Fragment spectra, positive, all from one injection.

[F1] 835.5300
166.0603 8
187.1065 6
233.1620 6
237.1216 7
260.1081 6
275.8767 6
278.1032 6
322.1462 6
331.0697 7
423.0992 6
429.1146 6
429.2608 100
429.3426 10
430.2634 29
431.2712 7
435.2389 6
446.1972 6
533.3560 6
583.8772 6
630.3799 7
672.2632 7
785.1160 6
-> Tentative composition C48H76NaO10+. RT 326 s.
Fragment ions: 429.2608 C24H38NaO5+ | 435.2389 C24H35O7+

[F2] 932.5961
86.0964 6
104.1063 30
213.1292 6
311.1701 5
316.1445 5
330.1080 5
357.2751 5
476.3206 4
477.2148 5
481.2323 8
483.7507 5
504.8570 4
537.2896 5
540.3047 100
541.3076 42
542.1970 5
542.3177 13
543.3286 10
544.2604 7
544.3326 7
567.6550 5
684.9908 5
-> By mass alone: 104.1063 C5H14NO+, 86.0964 C5H12N+. Often a marker: 104.1063 (choline); isomers are possible. RT 379 s.

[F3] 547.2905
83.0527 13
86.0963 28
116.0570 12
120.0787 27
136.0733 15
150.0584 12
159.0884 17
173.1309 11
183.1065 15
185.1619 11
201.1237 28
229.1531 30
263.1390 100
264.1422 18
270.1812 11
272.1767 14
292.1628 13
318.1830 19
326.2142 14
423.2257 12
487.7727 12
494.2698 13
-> By mass alone: 86.0963 C5H12N+. Often a marker: 86.0963 (leucine or isoleucine immonium); isomers are possible. RT 259 s.

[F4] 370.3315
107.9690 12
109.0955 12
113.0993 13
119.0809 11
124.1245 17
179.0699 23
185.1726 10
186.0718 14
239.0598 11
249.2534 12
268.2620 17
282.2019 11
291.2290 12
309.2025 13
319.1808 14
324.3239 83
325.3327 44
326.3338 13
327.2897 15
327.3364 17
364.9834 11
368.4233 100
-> Tentative composition C22H44NO3+. RT 536 s.

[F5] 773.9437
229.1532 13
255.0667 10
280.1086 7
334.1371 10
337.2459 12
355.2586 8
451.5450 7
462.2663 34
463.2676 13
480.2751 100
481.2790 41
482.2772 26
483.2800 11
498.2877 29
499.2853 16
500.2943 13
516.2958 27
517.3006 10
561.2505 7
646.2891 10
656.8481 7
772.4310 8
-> Unknown. RT 264 s.

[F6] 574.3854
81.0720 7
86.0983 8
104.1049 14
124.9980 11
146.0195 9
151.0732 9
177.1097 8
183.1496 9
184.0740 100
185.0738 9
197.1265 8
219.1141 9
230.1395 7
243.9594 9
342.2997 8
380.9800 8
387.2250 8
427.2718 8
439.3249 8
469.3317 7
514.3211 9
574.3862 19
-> Tentatively the lipid LPC 22:3 (C30H56NO7P, [M+H]+). A better scan would help confirm this. RT 443 s.
Fragment ions: 184.0740 C5H15NO4P+ | 219.1141 C10H20O3P+ | 230.1395 C11H20NO4+ | 342.2997 C20H40NO3+ | 574.3862 precursor

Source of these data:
Sample origin: Mus musculus
MS platform: maXis
This injection: extract: ethanol-water (9:1); sex: female; health: healthy; method: extraction ethanol-water (9:1); C18 positive ESI; genotype: specific pathogen free
Study: 3D Germ Free and Specific Pathogen Free Mice
Repository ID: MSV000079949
